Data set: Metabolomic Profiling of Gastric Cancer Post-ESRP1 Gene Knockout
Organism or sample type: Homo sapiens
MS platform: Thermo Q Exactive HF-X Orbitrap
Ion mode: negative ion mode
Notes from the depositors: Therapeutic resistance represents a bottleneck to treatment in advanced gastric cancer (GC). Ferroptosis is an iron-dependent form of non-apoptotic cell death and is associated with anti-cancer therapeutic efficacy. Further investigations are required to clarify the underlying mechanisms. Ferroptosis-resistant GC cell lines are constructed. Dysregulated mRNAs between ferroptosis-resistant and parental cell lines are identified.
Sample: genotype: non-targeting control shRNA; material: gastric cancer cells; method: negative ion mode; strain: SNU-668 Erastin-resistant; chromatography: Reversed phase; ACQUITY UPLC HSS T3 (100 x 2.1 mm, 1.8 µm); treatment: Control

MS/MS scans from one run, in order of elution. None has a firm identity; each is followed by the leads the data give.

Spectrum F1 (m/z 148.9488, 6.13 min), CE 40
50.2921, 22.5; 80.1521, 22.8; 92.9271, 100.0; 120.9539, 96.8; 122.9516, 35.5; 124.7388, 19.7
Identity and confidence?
Likely inorganic or metal-containing ion. Confidence 0.80.

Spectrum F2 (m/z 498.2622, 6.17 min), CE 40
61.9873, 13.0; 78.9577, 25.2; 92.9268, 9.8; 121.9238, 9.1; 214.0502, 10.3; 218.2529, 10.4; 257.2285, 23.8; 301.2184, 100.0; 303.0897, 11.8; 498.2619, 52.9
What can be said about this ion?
Ion formula C25H41NO7P-; adduct and structure open. This scan alone may not settle the call.

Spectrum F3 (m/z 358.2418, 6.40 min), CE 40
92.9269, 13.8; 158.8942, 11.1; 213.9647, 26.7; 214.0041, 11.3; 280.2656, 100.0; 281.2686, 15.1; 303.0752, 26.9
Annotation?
Tentative composition C19H36NO3S-.

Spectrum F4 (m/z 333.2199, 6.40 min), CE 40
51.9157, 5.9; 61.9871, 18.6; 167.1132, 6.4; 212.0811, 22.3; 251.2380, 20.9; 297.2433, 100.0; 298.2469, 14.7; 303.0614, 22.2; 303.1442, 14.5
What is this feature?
Ion formula C18H34ClO3-; adduct and structure open. Another ion of the same compound would help confirm this.

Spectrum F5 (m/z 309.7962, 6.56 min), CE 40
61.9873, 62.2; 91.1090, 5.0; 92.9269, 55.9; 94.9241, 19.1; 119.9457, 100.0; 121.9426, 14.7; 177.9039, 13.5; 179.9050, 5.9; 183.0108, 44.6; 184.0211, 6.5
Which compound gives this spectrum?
Likely inorganic or metal-containing ion. Confidence 0.80.

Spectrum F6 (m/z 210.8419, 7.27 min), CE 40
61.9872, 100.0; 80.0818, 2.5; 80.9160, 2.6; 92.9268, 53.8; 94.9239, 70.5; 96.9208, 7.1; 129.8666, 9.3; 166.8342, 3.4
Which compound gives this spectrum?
Likely inorganic or metal-containing ion. Confidence 0.80.

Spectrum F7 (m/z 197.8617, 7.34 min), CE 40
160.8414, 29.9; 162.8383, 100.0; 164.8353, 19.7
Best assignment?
Likely inorganic or metal-containing ion. Confidence 0.65. The spectrum may be mixed.

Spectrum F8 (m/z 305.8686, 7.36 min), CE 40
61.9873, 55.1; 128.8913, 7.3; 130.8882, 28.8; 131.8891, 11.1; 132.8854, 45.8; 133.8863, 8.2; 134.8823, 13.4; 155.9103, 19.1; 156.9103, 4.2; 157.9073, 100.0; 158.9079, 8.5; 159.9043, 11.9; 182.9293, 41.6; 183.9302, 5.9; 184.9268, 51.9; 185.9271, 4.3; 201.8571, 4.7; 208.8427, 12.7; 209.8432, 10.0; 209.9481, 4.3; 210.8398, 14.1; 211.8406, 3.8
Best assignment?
Likely inorganic or metal-containing ion. Confidence 0.80.

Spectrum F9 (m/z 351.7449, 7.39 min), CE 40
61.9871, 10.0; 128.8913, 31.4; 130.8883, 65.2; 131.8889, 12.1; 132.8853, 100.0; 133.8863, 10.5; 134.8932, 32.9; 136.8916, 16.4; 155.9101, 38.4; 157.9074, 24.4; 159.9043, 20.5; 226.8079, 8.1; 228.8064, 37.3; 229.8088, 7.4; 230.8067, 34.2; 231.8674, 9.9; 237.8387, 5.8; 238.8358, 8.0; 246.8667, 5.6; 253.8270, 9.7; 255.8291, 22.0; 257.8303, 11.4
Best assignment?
Likely inorganic or metal-containing ion. Confidence 0.80.

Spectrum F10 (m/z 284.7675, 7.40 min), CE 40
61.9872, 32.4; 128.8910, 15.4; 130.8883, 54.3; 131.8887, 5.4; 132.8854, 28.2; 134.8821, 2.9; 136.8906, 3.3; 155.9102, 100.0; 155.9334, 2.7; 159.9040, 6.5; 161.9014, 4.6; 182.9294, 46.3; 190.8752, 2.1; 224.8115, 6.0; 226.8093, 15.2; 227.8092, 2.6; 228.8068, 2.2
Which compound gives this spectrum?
Likely inorganic or metal-containing ion. Confidence 0.80.

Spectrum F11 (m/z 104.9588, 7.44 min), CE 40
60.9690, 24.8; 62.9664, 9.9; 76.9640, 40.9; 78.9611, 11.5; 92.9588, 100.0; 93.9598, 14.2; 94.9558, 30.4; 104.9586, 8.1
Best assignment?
Likely inorganic or metal-containing ion. Confidence 0.80.

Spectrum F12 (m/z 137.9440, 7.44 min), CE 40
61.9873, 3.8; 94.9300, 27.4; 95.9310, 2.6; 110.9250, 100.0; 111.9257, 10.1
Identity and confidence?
Likely inorganic or metal-containing ion. Confidence 0.80.

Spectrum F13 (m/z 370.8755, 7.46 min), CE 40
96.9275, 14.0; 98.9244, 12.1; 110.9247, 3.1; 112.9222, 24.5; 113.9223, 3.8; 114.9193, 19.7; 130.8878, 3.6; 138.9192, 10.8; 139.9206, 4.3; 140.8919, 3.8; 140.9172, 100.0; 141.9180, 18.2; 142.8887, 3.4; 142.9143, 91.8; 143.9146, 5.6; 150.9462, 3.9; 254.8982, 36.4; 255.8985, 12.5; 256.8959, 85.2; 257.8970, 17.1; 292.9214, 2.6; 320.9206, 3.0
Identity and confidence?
Likely inorganic or metal-containing ion. Confidence 0.65.

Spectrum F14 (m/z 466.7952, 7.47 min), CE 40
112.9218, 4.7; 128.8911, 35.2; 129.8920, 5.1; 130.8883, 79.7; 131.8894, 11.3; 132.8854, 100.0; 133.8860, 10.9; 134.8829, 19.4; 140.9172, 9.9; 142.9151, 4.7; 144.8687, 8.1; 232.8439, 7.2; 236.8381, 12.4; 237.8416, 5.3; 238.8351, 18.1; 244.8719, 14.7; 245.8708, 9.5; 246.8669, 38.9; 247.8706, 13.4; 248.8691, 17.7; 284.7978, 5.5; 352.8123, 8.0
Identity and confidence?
Likely inorganic or metal-containing ion. Confidence 0.65.

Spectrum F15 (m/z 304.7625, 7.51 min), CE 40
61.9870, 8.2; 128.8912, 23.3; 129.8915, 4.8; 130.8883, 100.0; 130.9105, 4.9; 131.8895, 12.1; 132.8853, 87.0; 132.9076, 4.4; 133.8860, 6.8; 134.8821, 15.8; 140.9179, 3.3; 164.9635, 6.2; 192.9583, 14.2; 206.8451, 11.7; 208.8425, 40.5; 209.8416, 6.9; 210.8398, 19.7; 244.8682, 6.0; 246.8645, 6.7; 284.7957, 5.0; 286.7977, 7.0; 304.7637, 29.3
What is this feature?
Likely inorganic or metal-containing ion. Confidence 0.80.
